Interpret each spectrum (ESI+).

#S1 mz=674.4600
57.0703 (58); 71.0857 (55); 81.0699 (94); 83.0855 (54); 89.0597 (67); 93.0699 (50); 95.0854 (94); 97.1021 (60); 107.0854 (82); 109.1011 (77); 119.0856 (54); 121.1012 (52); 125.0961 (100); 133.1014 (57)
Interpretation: Low-mass fragments fit 119.0856 C9H11+, 109.1011 C8H13+, 107.0854 C8H11+, 97.1021 C7H13+, 95.0854 C7H11+, 93.0699 C7H9+, 89.0597 C4H9O2+, 83.0855 C6H11+, 81.0699 C6H9+, 71.0857 C5H11+, 57.0703 C4H9+. Formula candidates: C39H64NO8+ 0.20. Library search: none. Observed at 332 s.

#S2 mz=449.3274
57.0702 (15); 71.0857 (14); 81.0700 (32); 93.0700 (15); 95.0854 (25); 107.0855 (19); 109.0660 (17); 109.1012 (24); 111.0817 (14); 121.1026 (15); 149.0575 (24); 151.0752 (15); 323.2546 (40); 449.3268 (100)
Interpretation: Low-mass fragments fit 111.0817 C7H11O+, 109.1012 C8H13+, 109.0660 C7H9O+, 107.0855 C8H11+, 95.0854 C7H11+, 93.0700 C7H9+, 81.0700 C6H9+, 71.0857 C5H11+, 57.0702 C4H9+. Formula: undetermined. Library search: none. Observed at 332 s.

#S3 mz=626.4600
81.0700 (98) "C6H9+"; 93.0698 (69) "C7H9+"; 95.0854 (100) "C7H11+"; 99.0450 (57) "C5H7O2+"; 107.0854 (73) "C8H11+"; 109.1011 (91) "C8H13+"; 121.1012 (62); 125.0962 (58); 149.0961 (68); 153.0909 (60); 167.1066 (53) "C10H15O2+"; 183.1017 (74) "C10H15O3+"; 195.1045 (46); 293.1736 (65) "C17H25O4+"
Interpretation: Best ion formula, uncertain: C35H64NO8+. (p = 0.67). Observed at 332 s.

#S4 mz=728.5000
67.0545 (34) "C5H7+"; 71.0857 (34) "C5H11+"; 81.0700 (48) "C6H9+"; 83.0856 (34) "C6H11+"; 93.0698 (36) "C7H9+"; 95.0490 (36) "C6H7O+"; 95.0854 (50) "C7H11+"; 97.1011 (45) "C7H13+"; 107.0855 (49) "C8H11+"; 109.1012 (41) "C8H13+"; 125.0962 (68); 149.0960 (34); 189.1145 (40); 227.1273 (100) "C12H19O4+"
Interpretation: Best ion formula, uncertain: C39H70NO11+. A better scan would help confirm this. (p = 0.68). Observed at 333 s.

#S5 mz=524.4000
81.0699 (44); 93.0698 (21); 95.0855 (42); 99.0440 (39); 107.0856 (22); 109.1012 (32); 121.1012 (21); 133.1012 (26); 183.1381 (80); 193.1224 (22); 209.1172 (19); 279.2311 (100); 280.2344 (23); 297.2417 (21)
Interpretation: Low-mass fragments fit 109.1012 C8H13+, 107.0856 C8H11+, 95.0855 C7H11+, 93.0698 C7H9+, 81.0699 C6H9+. Formula: undetermined. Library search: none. Observed at 333 s.

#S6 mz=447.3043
57.0704 (12) "C4H9+"; 69.0707 (12) "C5H9+"; 71.0858 (14) "C5H11+"; 81.0699 (24) "C6H9+"; 95.0854 (21) "C7H11+"; 107.0867 (14) "C8H11+"; 109.1012 (17) "C8H13+"; 121.1011 (14); 149.0576 (16) "C7H10NaO2+"; 165.0521 (13) "C7H10NaO3+"; 321.2393 (85) "C18H34NaO3+"; 322.2427 (15); 323.2535 (16) "C18H36NaO3+"; 447.3099 (100) "C25H44NaO5+ precursor"
Interpretation: C25H44NaO5+; most likely C25H44O5 as [M+Na]+. No structure assigned. (p = 0.73). Observed at 333 s.

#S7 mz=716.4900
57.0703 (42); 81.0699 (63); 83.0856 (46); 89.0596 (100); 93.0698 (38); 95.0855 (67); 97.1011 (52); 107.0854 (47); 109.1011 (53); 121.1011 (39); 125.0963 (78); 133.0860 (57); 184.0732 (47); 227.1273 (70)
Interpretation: Low-mass fragments fit 109.1011 C8H13+, 107.0854 C8H11+, 97.1011 C7H13+, 95.0855 C7H11+, 93.0698 C7H9+, 89.0596 C4H9O2+, 83.0856 C6H11+, 81.0699 C6H9+, 57.0703 C4H9+. Formula: undetermined. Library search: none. Observed at 333 s.

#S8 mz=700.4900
67.0545 (46) "C5H7+"; 81.0700 (76) "C6H9+"; 83.0856 (41) "C6H11+"; 93.0698 (56) "C7H9+"; 95.0490 (40) "C6H7O+"; 95.0855 (84) "C7H11+"; 97.1010 (67) "C7H13+"; 107.0854 (71) "C8H11+"; 109.1012 (64) "C8H13+"; 111.0805 (43) "C7H11O+"; 121.1011 (40); 125.0961 (100); 189.1146 (48); 227.1274 (98) "C12H19O4+"
Interpretation: Best ion formula, uncertain: C38H71NO8P+. (p = 0.51). Observed at 334 s.

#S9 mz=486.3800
57.0703 (58) "C4H9+"; 69.0701 (90) "C5H9+"; 81.0700 (100) "C6H9+"; 83.0856 (75) "C6H11+"; 93.0698 (48) "C7H9+"; 95.0854 (98) "C7H11+"; 97.0648 (85) "C6H9O+"; 97.1012 (86) "C7H13+"; 109.1012 (63) "C8H13+"; 125.0598 (85) "C7H9O2+"; 143.0703 (48) "C7H11O3+"; 153.0910 (48); 327.2886 (83) "C20H39O3+"; 451.3416 (53) "C27H47O5+"
Interpretation: Best ion formula, uncertain: C27H52NO6+. (p = 0.59). Observed at 334 s.

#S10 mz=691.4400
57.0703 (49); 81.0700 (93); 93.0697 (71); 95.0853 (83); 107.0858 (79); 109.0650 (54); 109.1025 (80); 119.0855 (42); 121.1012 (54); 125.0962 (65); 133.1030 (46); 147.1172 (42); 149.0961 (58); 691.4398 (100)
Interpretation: Low-mass fragments fit 147.1172 C11H15+, 119.0855 C9H11+, 109.1025 C8H13+, 107.0858 C8H11+, 95.0853 C7H11+, 93.0697 C7H9+, 81.0700 C6H9+, 57.0703 C4H9+. Formula: undetermined. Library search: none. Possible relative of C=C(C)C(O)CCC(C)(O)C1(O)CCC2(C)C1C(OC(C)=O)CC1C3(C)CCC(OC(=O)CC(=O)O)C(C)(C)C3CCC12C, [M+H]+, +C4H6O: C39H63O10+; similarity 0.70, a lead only. Observed at 335 s.

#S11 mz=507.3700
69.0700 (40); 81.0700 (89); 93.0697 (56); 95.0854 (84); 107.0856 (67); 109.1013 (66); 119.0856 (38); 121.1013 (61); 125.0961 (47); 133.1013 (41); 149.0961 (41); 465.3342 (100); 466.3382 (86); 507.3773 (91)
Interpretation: Low-mass fragments fit 119.0856 C9H11+, 109.1013 C8H13+, 107.0856 C8H11+, 95.0854 C7H11+, 93.0697 C7H9+, 81.0700 C6H9+, 69.0700 C5H9+. Formula: undetermined. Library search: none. Observed at 335 s.

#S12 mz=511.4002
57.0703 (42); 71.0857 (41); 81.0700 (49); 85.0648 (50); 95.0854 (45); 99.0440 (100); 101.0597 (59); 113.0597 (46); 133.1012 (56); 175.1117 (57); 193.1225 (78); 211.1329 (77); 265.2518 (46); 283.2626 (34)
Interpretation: Formula candidates: C30H55O6+ 0.56. The first would be C30H54O6 as [M+H]+. Assuming C30H55O6+: fragment formulas: 283.2626 C18H35O2+, 265.2518 C18H33O+, 211.1329 C12H19O3+, 193.1225 C12H17O2+, 175.1117 C12H15O+, 113.0597 C6H9O2+, 101.0597 C5H9O2+, 99.0440 C5H7O2+, 95.0854 C7H11+, 85.0648 C5H9O+, 81.0700 C6H9+, 71.0857 C5H11+, 57.0703 C4H9+. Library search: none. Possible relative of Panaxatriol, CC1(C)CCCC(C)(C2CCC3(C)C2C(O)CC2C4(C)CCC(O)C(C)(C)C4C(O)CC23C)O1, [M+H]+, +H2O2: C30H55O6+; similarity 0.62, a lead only. Observed at 335 s.

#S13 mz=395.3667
57.0703 (33) "C4H9+"; 69.0701 (39) "C5H9+"; 71.0858 (47) "C5H11+"; 81.0699 (93) "C6H9+"; 83.0855 (29) "C6H11+"; 95.0854 (65) "C7H11+"; 97.1021 (29) "C7H13+"; 107.0855 (31) "C8H11+"; 109.1012 (38) "C8H13+"; 133.1012 (54); 145.1012 (86) "C11H13+"; 147.1169 (56) "C11H15+"; 159.1189 (65); 395.3671 (100) "C29H47+ precursor"
Interpretation: C29H47+; most likely C29H50O2 as [M+H-2H2O]+. No structure assigned. Class: Steroids and steroid derivatives. (p = 0.86). Observed at 335 s.

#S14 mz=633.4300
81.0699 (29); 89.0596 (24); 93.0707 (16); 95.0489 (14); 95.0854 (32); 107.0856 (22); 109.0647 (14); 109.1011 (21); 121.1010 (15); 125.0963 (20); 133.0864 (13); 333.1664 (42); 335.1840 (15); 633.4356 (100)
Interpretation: Low-mass fragments fit 109.1011 C8H13+, 107.0856 C8H11+, 95.0854 C7H11+, 93.0707 C7H9+, 89.0596 C4H9O2+, 81.0699 C6H9+. Formula candidates: C37H61O8+ 0.12. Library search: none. Observed at 335 s.

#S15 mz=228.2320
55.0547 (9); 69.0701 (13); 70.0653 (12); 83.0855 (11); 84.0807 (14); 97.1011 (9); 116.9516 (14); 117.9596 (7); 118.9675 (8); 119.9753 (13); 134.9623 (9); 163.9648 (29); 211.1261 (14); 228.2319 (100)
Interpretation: C14H30NO+; most likely C14H29NO as [M+H]+. No structure assigned. Observed at 336 s.

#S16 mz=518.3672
57.0703 (72) "C4H9+"; 81.0700 (29) "C6H9+"; 83.0855 (34) "C6H11+"; 89.0597 (35) "C4H9O2+"; 95.0855 (33) "C7H11+"; 109.1011 (29) "C8H13+"; 111.0803 (36) "C7H11O+"; 127.1118 (52) "C8H15O+"; 183.1013 (23) "C10H15O3+"; 213.1121 (59) "C11H17O4+"; 283.2623 (100) "C18H35O2+"; 284.2658 (25); 327.2516 (39) "C17H36NaO4+"; 357.2267 (75) "C17H34NaO6+"
Interpretation: Best ion formula, uncertain: C25H53NNaO8+. Another ion of the same compound would help confirm this. (p = 0.63). Observed at 336 s.

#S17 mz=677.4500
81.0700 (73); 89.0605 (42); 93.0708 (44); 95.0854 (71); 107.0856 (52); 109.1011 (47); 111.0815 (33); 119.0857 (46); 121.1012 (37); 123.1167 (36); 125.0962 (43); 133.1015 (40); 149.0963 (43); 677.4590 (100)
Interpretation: Low-mass fragments fit 123.1167 C9H15+, 119.0857 C9H11+, 111.0815 C7H11O+, 109.1011 C8H13+, 107.0856 C8H11+, 95.0854 C7H11+, 93.0708 C7H9+, 89.0605 C4H9O2+, 81.0700 C6H9+. Formula: undetermined. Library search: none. Observed at 336 s.

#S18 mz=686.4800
57.0703 (69) "C4H9+"; 71.0858 (52) "C5H11+"; 73.0286 (100) "C3H5O2+"; 81.0700 (75) "C6H9+"; 85.1020 (36) "C6H13+"; 89.0596 (70); 93.0698 (40) "C7H9+"; 95.0500 (40) "C6H7O+"; 95.0854 (60) "C7H11+"; 97.1021 (42) "C7H13+"; 107.0855 (50) "C8H11+"; 109.1012 (58) "C8H13+"; 125.0962 (62); 227.1274 (49) "C12H19O4+"
Interpretation: Best ion formula, uncertain: C37H68NO10+. A better scan would help confirm this. (p = 0.79). Observed at 337 s.

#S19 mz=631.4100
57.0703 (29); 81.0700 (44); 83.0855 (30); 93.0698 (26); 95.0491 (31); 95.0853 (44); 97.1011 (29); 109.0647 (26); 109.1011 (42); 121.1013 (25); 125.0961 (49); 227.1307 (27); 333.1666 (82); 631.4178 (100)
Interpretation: Low-mass fragments fit 109.1011 C8H13+, 97.1011 C7H13+, 95.0853 C7H11+, 93.0698 C7H9+, 83.0855 C6H11+, 81.0700 C6H9+, 57.0703 C4H9+. Formula: undetermined. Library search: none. Observed at 337 s.

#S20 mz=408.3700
57.0703 (12) "C4H9+"; 71.0857 (12) "C5H11+"; 81.0699 (15) "C6H9+"; 89.0596 (100); 95.0855 (8) "C7H11+"; 107.0702 (10) "C4H11O3+"; 109.0659 (10) "C7H9O+"; 133.0860 (47); 151.0986 (8); 177.1121 (10); 184.0732 (19); 195.1228 (85) "C8H19O5+"; 196.1259 (10); 264.2685 (8)
Interpretation: Tentatively 2-[2-[2-(2-tetradecoxyethoxy)ethoxy]ethoxy]ethanol, CCCCCCCCCCCCCCOCCOCCOCCOCCO or a related isomer (C22H46O5, [M+NH4]+). Class: Organooxygen compounds. (p = 0.59). Observed at 337 s.
Structure candidates for C22H46O5 [M+NH4]+, most likely first: 0.59 2-[2-[2-(2-tetradecoxyethoxy)ethoxy]ethoxy]ethanol, CCCCCCCCCCCCCCOCCOCCOCCOCCO | 0.41 none of these

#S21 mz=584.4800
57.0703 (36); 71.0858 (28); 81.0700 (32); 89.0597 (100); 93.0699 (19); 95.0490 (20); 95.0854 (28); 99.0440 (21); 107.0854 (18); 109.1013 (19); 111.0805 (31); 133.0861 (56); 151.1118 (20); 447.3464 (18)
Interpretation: Low-mass fragments fit 109.1013 C8H13+, 107.0854 C8H11+, 95.0854 C7H11+, 93.0699 C7H9+, 89.0597 C4H9O2+, 81.0700 C6H9+, 71.0858 C5H11+, 57.0703 C4H9+. Formula: undetermined. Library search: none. Observed at 338 s.

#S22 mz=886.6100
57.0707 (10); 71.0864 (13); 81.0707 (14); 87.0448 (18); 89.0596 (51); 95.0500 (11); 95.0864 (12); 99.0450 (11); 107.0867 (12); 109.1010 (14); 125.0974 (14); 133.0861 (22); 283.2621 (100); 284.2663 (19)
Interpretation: Low-mass fragments fit 109.1010 C8H13+, 107.0867 C8H11+, 99.0450 C5H7O2+, 95.0864 C7H11+, 95.0500 C6H7O+, 89.0596 C4H9O2+, 87.0448 C4H7O2+, 81.0707 C6H9+, 71.0864 C5H11+, 57.0707 C4H9+. Formula: undetermined. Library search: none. Observed at 338 s.

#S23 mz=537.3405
57.0703 (89) "C4H9+"; 81.0699 (63) "C6H9+"; 89.0596 (93); 91.0577 (50); 93.0697 (43) "C7H9+"; 95.0855 (54) "C7H11+"; 99.0440 (45) "C5H7O2+"; 107.0866 (45) "C8H11+"; 121.1012 (44); 127.1120 (59) "C8H15O+"; 133.0860 (46); 209.1171 (56) "C12H17O3+"; 211.0939 (100) "C9H16NaO4+"; 393.2242 (58) "C20H34NaO6+"
Interpretation: Best ion formula, uncertain: C28H50NaO8+. Observed at 338 s.

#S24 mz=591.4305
57.0702 (10) "C4H9+"; 81.0699 (30) "C6H9+"; 93.0709 (10) "C7H9+"; 95.0854 (19) "C7H11+"; 97.0649 (10) "C6H9O+"; 107.0854 (15) "C8H11+"; 109.0660 (9) "C7H9O+"; 109.1012 (12) "C8H13+"; 121.1012 (11); 133.1028 (10); 149.0960 (11); 411.3618 (100) "C29H47O+"; 412.3655 (39); 447.3464 (12) "C28H47O4+"
Interpretation: C35H59O7+; most likely C35H58O7 as [M+H]+. No structure assigned. (p = 0.74). Observed at 338 s.
Structure candidates for C35H58O7 [M+H]+, most likely first: 0.26 CCC(CCC(C)C1CCC2C3C(=O)C=C4CC(OC5OC(CO)C(O)C(O)C5O)CCC4(C)C3CCC12C)C(C)C | 0.74 none of these

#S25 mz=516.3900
57.0703 (20) "C4H9+"; 69.0701 (26) "C5H9+"; 81.0699 (39) "C6H9+"; 95.0490 (51) "C6H7O+"; 95.0854 (33) "C7H11+"; 97.0648 (47) "C6H9O+"; 99.0441 (23) "C5H7O2+"; 109.1023 (22) "C8H13+"; 125.0597 (56) "C7H9O2+"; 143.0703 (30) "C7H11O3+"; 165.0910 (44) "C10H13O2+"; 183.1016 (100) "C10H15O3+"; 207.1046 (36); 225.1118 (28) "C12H17O4+"
Interpretation: Best ion formula, uncertain: C28H54NO7+. A better scan would help confirm this. (p = 0.78). Observed at 339 s.

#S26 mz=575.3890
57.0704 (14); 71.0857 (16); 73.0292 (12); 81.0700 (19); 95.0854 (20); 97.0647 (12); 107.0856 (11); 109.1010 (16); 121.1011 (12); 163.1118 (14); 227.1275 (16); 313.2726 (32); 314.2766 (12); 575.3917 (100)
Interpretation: Low-mass fragments fit 109.1010 C8H13+, 107.0856 C8H11+, 95.0854 C7H11+, 81.0700 C6H9+, 73.0292 C3H5O2+, 71.0857 C5H11+, 57.0704 C4H9+. Formula: undetermined. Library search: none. Observed at 339 s.

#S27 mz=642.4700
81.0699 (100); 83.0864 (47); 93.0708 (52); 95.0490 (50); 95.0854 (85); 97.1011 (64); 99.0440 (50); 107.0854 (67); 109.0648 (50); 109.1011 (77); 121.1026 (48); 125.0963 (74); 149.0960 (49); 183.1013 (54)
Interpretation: Low-mass fragments fit 109.1011 C8H13+, 107.0854 C8H11+, 97.1011 C7H13+, 95.0854 C7H11+, 93.0708 C7H9+, 83.0864 C6H11+, 81.0699 C6H9+. Formula: undetermined. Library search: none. Observed at 339 s.

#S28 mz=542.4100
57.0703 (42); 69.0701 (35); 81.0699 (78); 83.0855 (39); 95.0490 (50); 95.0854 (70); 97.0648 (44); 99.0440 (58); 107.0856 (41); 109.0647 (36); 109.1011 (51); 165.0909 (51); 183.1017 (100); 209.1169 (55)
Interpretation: Low-mass fragments fit 109.1011 C8H13+, 107.0856 C8H11+, 95.0854 C7H11+, 83.0855 C6H11+, 81.0699 C6H9+, 69.0701 C5H9+, 57.0703 C4H9+. Formula: undetermined. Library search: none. Observed at 340 s.

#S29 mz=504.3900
57.0703 (100) "C4H9+"; 83.0856 (59) "C6H11+"; 109.1013 (32) "C8H13+"; 111.0804 (31) "C7H11O+"; 127.1117 (76) "C8H15O+"; 175.0970 (40) "C8H15O4+"; 201.1487 (67) "C11H21O3+"; 213.1121 (89) "C11H17O4+"; 231.1222 (32) "C11H19O5+"; 313.2725 (51) "C19H37O3+"; 321.2391 (40); 327.2515 (44) "C19H35O4+"; 343.2471 (69) "C19H35O5+"; 469.3525 (97) "C27H49O6+"
Interpretation: Best ion formula, uncertain: C27H54NO7+. Observed at 340 s.

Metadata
Sample origin: Homo sapiens
Mass spectrometer: Q Exactive
Preparation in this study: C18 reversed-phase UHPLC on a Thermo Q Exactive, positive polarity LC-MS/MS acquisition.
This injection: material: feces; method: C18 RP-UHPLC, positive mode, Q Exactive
Project: ONR HumanStudy
Keywords: Sleep
